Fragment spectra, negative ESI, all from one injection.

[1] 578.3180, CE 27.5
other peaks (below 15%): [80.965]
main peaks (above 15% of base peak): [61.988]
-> Formula candidates: C31H48NO7S- (94% of fragment height).

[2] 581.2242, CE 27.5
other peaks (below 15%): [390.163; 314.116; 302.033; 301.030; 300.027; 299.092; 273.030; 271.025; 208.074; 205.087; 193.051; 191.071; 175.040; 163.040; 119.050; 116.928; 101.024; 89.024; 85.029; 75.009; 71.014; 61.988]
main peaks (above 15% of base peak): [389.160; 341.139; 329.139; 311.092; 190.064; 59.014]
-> Main product ions: 389.160 C21H25O7-, 329.139 C19H21O5-, 59.014 C2H3O2-. Likely formula C28H38O13 ([M-H]-, ion C28H37O13-).

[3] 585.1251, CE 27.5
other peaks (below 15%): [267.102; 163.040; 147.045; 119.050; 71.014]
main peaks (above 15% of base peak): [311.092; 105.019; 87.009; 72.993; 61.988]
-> Small ions: 105.019 C3H5O4-, 87.009 C3H3O3-, 72.993 C2HO3-.

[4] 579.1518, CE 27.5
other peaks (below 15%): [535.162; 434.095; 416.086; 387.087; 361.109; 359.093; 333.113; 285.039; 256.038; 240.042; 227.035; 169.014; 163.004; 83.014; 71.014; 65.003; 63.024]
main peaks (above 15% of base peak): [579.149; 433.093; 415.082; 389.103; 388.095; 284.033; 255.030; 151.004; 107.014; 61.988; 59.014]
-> Small ions: 83.014 C4H3O2-, 71.014 C3H3O2-, 63.024 C5H3-, 59.014 C2H3O2-.

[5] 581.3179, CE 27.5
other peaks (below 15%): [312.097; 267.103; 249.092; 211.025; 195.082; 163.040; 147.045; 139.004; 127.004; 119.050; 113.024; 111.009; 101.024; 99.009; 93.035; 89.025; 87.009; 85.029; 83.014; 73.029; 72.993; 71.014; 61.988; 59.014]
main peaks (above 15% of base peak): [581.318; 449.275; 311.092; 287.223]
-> Precursor loses C5H8O4 to 449.275. Peaks explained: 311.092 C18H15O5-, 287.223 C16H31O4-. Best ion formula, uncertain: C27H49O13-.

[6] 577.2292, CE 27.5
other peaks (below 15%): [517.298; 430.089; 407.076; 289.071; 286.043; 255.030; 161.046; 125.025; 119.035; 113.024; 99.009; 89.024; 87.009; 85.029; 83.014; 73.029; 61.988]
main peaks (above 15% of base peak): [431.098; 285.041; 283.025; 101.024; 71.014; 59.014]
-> Small ions: 125.025 C6H5O3-, 113.024 C5H5O3-, 101.024 C4H5O3-, 89.024 C3H5O3-, 85.029 C4H5O2-, 73.029 C3H5O2-, 71.014 C3H3O2-, 59.014 C2H3O2-.

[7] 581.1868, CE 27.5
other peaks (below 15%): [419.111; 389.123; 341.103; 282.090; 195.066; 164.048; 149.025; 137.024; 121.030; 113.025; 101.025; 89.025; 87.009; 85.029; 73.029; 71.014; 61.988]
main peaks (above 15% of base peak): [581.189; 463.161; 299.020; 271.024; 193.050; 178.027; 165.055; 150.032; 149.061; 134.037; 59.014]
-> Fragment formulas: 463.161 C23H27O10-, 193.050 C10H9O4-. Best ion formula, uncertain: C27H33O14-.

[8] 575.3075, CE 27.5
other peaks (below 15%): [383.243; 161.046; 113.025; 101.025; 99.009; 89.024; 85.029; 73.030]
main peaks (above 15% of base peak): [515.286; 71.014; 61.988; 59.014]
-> Precursor loses C2H4O2 to 515.286. Fragment formulas: 515.286 C26H43O10-, 101.025 C4H5O3-, 71.014 C3H3O2-, 59.014 C2H3O2-. Composition C28H47O12-; not identified further.

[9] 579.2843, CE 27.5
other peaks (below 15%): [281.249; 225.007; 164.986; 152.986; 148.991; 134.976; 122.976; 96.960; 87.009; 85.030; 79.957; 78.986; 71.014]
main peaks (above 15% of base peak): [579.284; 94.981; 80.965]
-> Assigned ions: 94.981 CH3O3S-, 80.965 HO3S-. Likely the lipid SQMG 18:2 (C27H48O11S, [M-H]-).

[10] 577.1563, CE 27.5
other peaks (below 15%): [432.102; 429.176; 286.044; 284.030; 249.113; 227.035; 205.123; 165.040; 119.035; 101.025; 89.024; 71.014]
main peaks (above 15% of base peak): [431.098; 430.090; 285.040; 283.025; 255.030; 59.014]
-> Precursor loses C6H10O4 to 431.098. Fragments: 285.040 C15H9O6-, 59.014 C2H3O2-. [M-H]- of C27H30O14; probably Kaempferitrin, CC1OC(Oc2cc(O)c3c(=O)c(OC4OC(C)C(O)C(O)C4O)c(-c4ccc(O)cc4)oc3c2)C(O)C(O)C1O or a near isomer.
Ranked candidates for C27H30O14 [M-H]-: Kaempferitrin, CC1OC(Oc2cc(O)c3c(=O)c(OC4OC(C)C(O)C(O)C4O)c(-c4ccc(O)cc4)oc3c2)C(O)C(O)C1O (0.80); not listed (0.20)

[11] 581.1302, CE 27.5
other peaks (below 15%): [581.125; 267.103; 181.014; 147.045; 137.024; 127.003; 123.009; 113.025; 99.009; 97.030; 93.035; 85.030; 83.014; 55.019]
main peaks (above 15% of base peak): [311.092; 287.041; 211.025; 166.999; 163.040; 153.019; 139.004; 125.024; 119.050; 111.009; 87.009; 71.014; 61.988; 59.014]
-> Fragment formulas: 311.092 C18H15O5-, 119.050 C8H7O-. Best ion formula, uncertain: C29H25O13-.

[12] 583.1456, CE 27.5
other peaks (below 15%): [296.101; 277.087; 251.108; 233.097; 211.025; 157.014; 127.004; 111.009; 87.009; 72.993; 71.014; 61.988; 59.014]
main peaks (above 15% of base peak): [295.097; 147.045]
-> Small ions: 127.004 C5H3O4-, 111.009 C5H3O3-, 87.009 C3H3O3-, 71.014 C3H3O2-.

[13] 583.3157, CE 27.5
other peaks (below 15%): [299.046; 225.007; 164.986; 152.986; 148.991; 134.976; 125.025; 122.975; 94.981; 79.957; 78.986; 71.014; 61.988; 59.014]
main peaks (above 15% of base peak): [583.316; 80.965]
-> Peaks explained: 225.007 C6H9O7S-, 94.981 CH3O3S-, 80.965 HO3S-. A weak lead: SQMG 18:0, C27H52O11S, [M-H]-.

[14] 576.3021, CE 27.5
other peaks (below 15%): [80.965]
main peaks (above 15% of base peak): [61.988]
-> Formula candidates: C31H46NO7S- (100% of fragment height).

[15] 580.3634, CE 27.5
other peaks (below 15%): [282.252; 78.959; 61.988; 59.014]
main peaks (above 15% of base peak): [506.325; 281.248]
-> Assigned ions: 506.325 C25H49NO7P-, 281.248 C18H33O2-, 78.959 O3P-, 59.014 C2H3O2-. A weak lead: LPC 18:1, C26H52NO7P, [M+CH3COO]-.

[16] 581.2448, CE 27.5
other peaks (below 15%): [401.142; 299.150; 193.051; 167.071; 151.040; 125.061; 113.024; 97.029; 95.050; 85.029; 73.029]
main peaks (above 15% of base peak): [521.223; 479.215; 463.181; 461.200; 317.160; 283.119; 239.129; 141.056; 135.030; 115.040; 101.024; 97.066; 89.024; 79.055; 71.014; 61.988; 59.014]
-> Assigned ions: 317.160 C15H25O7-, 283.119 C14H19O6-, 71.014 C3H3O2-, 59.014 C2H3O2-. Best ion formula, uncertain: C25H41O15-.

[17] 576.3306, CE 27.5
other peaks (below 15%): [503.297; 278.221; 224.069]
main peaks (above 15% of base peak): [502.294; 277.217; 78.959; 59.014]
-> Peaks explained: 502.294 C25H45NO7P-, 277.217 C18H29O2-, 78.959 O3P-, 59.014 C2H3O2-. Likely formula C26H48NO7P ([M+CH3COO]-, ion C28H51NO9P-). Likely class: Glycerophospholipids.

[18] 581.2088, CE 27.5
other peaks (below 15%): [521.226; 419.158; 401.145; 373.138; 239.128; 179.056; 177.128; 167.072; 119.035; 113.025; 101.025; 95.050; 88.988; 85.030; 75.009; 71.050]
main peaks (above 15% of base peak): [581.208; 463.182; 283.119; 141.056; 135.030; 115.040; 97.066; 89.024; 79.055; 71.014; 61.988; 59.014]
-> Fragments: 283.119 C14H19O6-, 141.056 C7H9O3-, 135.030 C4H7O5-, 97.066 C6H9O-, 79.055 C6H7-, 59.014 C2H3O2-. Best ion formula, uncertain: C24H37O16-.

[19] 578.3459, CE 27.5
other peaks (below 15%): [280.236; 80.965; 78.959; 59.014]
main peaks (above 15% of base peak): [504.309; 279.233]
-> Peaks explained: 504.309 C25H47NO7P-, 279.233 C18H31O2-, 78.959 O3P-, 59.014 C2H3O2-. A weak lead: LPC 18:2, C26H50NO7P, [M+CH3COO]-.

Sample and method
Study organism: Euonymus alatus
Mass spectrometer: Q Exactive
Study: Reference metabolome of Euonymus alatus, several tissues, redundant spectra removed
